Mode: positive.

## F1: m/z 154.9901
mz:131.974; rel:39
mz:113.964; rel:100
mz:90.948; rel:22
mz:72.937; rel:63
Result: Likely inorganic or metal-containing ion. (p = 0.80). tR 4.6 min.

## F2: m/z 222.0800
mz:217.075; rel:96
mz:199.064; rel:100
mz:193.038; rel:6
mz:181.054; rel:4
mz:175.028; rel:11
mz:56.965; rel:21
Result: Reads as calcium adduct ion (CaC10H16NO2+). (p = 0.53). tR 4.5 min.

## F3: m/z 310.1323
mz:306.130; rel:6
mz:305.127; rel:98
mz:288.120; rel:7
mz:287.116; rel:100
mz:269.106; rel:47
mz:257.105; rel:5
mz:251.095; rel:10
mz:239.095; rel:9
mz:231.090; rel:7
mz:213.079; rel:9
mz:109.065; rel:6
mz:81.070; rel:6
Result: Small ions: 109.065 C7H9O+, 81.070 C6H9+. No formula scored well. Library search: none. tR 4.5 min.

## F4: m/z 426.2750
mz:426.275; rel:98; ion:C25H36N3O3+ (precursor)
mz:302.194; rel:8
mz:301.191; rel:100; ion:C18H25N2O2+
mz:300.184; rel:7
mz:272.151; rel:6
mz:126.091; rel:10; ion:C7H12NO+
mz:122.096; rel:18; ion:C8H12N+
mz:83.086; rel:10; ion:C6H11+
mz:55.055; rel:4; ion:C4H7+
Result: Best ion formula, uncertain: C25H36N3O3+. (p = 0.69). tR 4.1 min.

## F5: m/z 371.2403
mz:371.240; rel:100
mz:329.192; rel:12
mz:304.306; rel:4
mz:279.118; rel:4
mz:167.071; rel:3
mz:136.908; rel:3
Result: Best ion formula, uncertain: C18H36NaO6+. tR 4.8 min.

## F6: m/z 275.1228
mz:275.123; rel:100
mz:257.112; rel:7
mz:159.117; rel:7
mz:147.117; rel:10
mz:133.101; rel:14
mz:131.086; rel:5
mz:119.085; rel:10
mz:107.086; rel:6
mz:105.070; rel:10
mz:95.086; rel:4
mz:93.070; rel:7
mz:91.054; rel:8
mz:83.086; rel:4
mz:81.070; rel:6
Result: Neutral losses: H2O to 257.112. Ranked ion formulas (unconfirmed): C11H19N2O6+ (score 0.64, explains 82%); C13H24O2PS+ (score 0.11, explains 89%). Top candidate: [M+H]+ of C11H18N2O6. Assuming C11H19N2O6+: assigned ions: 133.101 C10H13+, 131.086 C10H11+, 119.085 C9H11+, 107.086 C8H11+, 105.070 C8H9+, 95.086 C7H11+, 93.070 C7H9+, 91.054 C7H7+, 83.086 C6H11+, 81.070 C6H9+. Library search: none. tR 4.5 min.

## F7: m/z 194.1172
mz:194.117; rel:100; ion:C11H16NO2+ (precursor)
mz:153.054; rel:4
mz:135.044; rel:57; ion:C8H7O2+ (C3H9N lost)
mz:107.049; rel:4; ion:C7H7O+ (C4H9NO lost)
mz:84.960; rel:3
mz:58.066; rel:18; ion:C3H8N+
Result: [M]+ of C11H16NO2; best candidate, uncertain: (4-carboxyphenyl)methyl-trimethylazanium, C[N+](C)(C)Cc1ccc(C(=O)O)cc1. (p = 0.56). tR 4.9 min.
Candidates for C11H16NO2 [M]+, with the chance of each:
  0.56 (4-carboxyphenyl)methyl-trimethylazanium, C[N+](C)(C)Cc1ccc(C(=O)O)cc1
  0.06 (3-carboxyphenyl)methyl-trimethylazanium, C[N+](C)(C)Cc1cccc(C(=O)O)c1
  0.38 not listed

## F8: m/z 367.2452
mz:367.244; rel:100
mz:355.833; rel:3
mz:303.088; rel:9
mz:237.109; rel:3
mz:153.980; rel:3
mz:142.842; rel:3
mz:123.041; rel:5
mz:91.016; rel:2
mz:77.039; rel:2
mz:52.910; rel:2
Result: Composition C19H36NaO5+; not identified further. This scan alone may not settle the call. tR 4.5 min.

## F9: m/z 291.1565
mz:291.156; rel:100; ion:C15H24NaO4+ (precursor)
mz:273.186; rel:14
mz:245.191; rel:7
mz:149.096; rel:6; ion:C10H13O+
mz:145.101; rel:8; ion:C11H13+
mz:121.101; rel:9; ion:C9H13+
mz:121.065; rel:6; ion:C8H9O+
mz:119.085; rel:6; ion:C9H11+
mz:109.065; rel:9; ion:C7H9O+
mz:83.085; rel:5; ion:C6H11+
mz:81.070; rel:8; ion:C6H9+
mz:79.055; rel:5; ion:C6H7+
mz:74.031; rel:5
mz:67.055; rel:7; ion:C5H7+
Result: Composition C15H24NaO4+; not identified further. Another ion of the same compound would help confirm this. (p = 0.95). tR 4.9 min.

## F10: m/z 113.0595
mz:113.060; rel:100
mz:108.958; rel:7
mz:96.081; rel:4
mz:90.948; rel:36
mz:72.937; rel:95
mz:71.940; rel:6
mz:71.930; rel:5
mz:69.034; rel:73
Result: Composition C6H9O2+; not identified further. tR 4.8 min.

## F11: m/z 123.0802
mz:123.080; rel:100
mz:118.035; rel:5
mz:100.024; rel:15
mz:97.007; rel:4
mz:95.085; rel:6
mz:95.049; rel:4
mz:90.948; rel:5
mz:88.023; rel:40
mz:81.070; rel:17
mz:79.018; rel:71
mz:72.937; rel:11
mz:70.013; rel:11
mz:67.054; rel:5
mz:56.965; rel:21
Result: Ion C8H11O+, likely [M+H]+ of C8H10O; structure open. tR 4.2 min.

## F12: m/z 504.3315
mz:504.331; rel:100; ion:C29H46NO6+ (precursor)
mz:404.280; rel:5; ion:C24H38NO4+
mz:386.268; rel:12; ion:C24H36NO3+
mz:368.259; rel:5; ion:C24H34NO2+
mz:340.261; rel:1
mz:332.808; rel:1
mz:300.767; rel:1
mz:101.060; rel:4; ion:C5H9O2+
mz:86.923; rel:1
mz:84.027; rel:1
mz:83.049; rel:1; ion:C5H7O+
mz:55.055; rel:3; ion:C4H7+
Result: Ion C29H46NO6+, likely [M+H]+ of C29H45NO6; structure open. (p = 0.75). tR 4.5 min.

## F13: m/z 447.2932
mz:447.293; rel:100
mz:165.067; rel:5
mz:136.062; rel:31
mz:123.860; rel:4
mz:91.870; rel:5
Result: Best ion formula, uncertain: C21H44NaO8+. Another ion of the same compound would help confirm this. tR 4.3 min.

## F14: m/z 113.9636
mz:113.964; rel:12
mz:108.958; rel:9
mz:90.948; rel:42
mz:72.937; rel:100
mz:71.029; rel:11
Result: Reads as iron adduct ion (FeC2H4NO+). (p = 0.97). tR 4.3 min.

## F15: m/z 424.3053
mz:424.304; rel:41; ion:C24H42NO5+ (precursor)
mz:261.979; rel:6
mz:257.194; rel:7
mz:256.191; rel:100; ion:C14H26NO3+
mz:243.992; rel:6
mz:238.180; rel:39; ion:C14H24NO2+
mz:212.165; rel:66; ion:C12H22NO2+
mz:166.159; rel:18; ion:C11H20N+
mz:123.925; rel:6
mz:86.060; rel:7; ion:C4H8NO+
mz:58.088; rel:4
Result: Best ion formula, uncertain: C24H42NO5+. (p = 0.66). tR 4.6 min.

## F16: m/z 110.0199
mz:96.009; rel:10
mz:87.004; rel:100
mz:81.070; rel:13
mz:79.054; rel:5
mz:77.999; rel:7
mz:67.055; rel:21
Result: No formula scored well. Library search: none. tR 5.2 min.

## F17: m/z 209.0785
mz:209.079; rel:67; ion:C9H14NaO4+ (precursor)
mz:181.087; rel:22
mz:177.054; rel:25
mz:163.148; rel:20
mz:153.091; rel:28
mz:149.060; rel:100; ion:C9H9O2+ (H5NaO2 lost)
mz:143.996; rel:22
mz:133.926; rel:22
mz:121.065; rel:41; ion:C8H9O+ (CH5NaO3 lost)
mz:107.085; rel:24; ion:C8H11+
mz:95.086; rel:26; ion:C7H11+
mz:93.070; rel:27; ion:C7H9+
mz:91.054; rel:21; ion:C7H7+
mz:84.960; rel:78
Result: Best ion formula, uncertain: C9H14NaO4+. Another ion of the same compound would help confirm this. (p = 0.77). tR 5.1 min.

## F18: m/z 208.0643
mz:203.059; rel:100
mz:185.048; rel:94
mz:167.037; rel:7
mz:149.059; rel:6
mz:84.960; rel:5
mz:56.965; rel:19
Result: Reads as calcium adduct ion (CaC9H14NO2+). (p = 0.76). tR 4.5 min.

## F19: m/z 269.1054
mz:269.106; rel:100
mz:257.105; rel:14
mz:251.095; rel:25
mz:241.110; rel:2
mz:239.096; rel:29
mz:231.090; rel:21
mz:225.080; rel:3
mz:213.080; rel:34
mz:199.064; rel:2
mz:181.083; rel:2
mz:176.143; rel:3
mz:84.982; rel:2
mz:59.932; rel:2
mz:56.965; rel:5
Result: Likely metal adduct ion. (p = 0.94). tR 4.5 min.

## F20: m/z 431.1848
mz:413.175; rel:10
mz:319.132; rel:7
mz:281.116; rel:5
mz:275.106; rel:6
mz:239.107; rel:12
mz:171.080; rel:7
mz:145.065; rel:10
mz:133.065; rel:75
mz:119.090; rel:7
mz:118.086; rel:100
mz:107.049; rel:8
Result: Composition C27H27O5+; not identified further. This scan alone may not settle the call. Much of the strong signal is not assigned to this ion. tR 4.1 min.

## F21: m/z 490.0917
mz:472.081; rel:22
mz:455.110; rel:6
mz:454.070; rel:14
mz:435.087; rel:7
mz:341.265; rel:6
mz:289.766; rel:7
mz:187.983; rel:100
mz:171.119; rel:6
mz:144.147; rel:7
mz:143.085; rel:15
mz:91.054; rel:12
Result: Neutral losses: H2O to 472.081, 2 H2O to 454.070. Small ions: 91.054 C7H7+. No formula scored well. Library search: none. tR 4.5 min.

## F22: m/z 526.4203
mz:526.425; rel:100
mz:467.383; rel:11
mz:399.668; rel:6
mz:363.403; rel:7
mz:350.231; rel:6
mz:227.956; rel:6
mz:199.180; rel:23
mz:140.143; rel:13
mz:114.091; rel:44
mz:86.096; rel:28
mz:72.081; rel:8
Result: Ranked ion formulas (unconfirmed): C29H56N3O5+ (score 0.53, explains 72%). Top candidate: [M+H]+ of C29H55N3O5. Assuming C29H56N3O5+: main product ions: 467.383 C27H51N2O4+, 199.180 C11H23N2O+, 140.143 C9H18N+, 114.091 C6H12NO+, 86.096 C5H12N+, 72.081 C4H10N+. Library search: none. tR 4.3 min.

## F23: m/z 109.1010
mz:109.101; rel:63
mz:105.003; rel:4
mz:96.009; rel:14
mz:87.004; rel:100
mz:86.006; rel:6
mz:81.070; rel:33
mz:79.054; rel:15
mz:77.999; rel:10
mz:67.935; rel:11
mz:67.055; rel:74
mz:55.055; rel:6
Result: Composition C8H13+; not identified further. tR 4.4 min.

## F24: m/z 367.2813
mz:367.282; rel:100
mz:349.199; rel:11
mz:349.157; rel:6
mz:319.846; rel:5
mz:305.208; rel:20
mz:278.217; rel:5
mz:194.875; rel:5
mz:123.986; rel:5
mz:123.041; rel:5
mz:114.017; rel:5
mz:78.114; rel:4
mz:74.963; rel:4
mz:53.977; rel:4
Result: Best ion formula, uncertain: C20H40NaO4+. This scan alone may not settle the call. tR 4.7 min.

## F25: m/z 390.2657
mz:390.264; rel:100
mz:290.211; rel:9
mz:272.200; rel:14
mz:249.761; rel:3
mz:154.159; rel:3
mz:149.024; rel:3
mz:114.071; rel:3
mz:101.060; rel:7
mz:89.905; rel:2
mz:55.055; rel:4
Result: Small ions: 154.159 C10H20N+, 101.060 C5H9O2+, 55.055 C4H7+. No formula scored well. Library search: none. tR 4.2 min.

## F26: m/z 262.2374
mz:262.238; rel:100; ion:C14H32NO3+ (precursor)
mz:217.075; rel:15
mz:214.216; rel:42; ion:C13H28NO+ (CH4O2 lost)
mz:199.064; rel:15
mz:137.059; rel:5
mz:122.081; rel:8; ion:C4H12NO3+
mz:119.085; rel:4; ion:C9H11+
mz:109.065; rel:5; ion:C7H9O+
mz:93.070; rel:6; ion:C7H9+
mz:88.076; rel:6; ion:C4H10NO+
mz:74.060; rel:8; ion:C3H8NO+
mz:58.066; rel:6; ion:C3H8N+
mz:56.050; rel:4; ion:C3H6N+
Result: Best ion formula, uncertain: C14H32NO3+. (p = 0.70). tR 4.4 min.
Candidates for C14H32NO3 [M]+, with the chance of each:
  0.11 CCCCCCCCCC[N+](CO)(CO)CCO (in silico)
  0.06 CCCCCCCCCC[N+](O)(CCO)CCO (in silico)
  0.83 not listed

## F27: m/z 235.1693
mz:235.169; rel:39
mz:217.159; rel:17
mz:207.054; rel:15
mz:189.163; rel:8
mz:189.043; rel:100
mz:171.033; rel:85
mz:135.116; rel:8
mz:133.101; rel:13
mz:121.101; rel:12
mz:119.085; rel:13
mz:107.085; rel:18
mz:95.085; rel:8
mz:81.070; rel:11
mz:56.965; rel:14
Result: Composition C15H23O2+; not identified further. Much of the strong signal is not assigned to this ion. tR 4.1 min.

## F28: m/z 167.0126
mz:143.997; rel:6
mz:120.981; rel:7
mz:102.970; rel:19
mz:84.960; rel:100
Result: Likely inorganic or metal-containing ion. (p = 0.80). tR 4.8 min.

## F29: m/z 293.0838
mz:293.084; rel:42; ion:C15H17O4S+ (precursor)
mz:275.201; rel:10
mz:251.037; rel:26; ion:C12H11O4S+ (C3H6 lost)
mz:156.995; rel:100; ion:C6H5O3S+
mz:144.080; rel:7
mz:121.101; rel:5; ion:C9H13+
mz:121.039; rel:15
mz:111.044; rel:7; ion:C6H7O2+
mz:109.029; rel:15; ion:C6H5O2+
mz:81.070; rel:4; ion:C6H9+
Result: [M+H]+ of C15H16O4S, probably 4-((4-Isopropoxyphenyl)sulfonyl)phenol, CC(C)Oc1ccc(S(=O)(=O)c2ccc(O)cc2)cc1. Class: Benzene and substituted derivatives. (p = 0.81). tR 4.9 min.
Candidates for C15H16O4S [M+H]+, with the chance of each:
  0.81 4-((4-Isopropoxyphenyl)sulfonyl)phenol, CC(C)Oc1ccc(S(=O)(=O)c2ccc(O)cc2)cc1
  0.19 not listed

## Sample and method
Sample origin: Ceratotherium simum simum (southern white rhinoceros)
Instrument: Q Exactive
Preparation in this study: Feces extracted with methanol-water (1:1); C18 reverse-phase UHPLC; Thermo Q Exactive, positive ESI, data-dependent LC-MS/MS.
Material: feces
Health: healthy
Method: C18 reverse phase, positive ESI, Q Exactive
Extract: methanol-water (1:1)
Latitude and longitude as deposited: 32.88 N, 117.23 W
Setting: zoo
Sex: female
Title: SD Zoo - Rhino fecal samples 2019
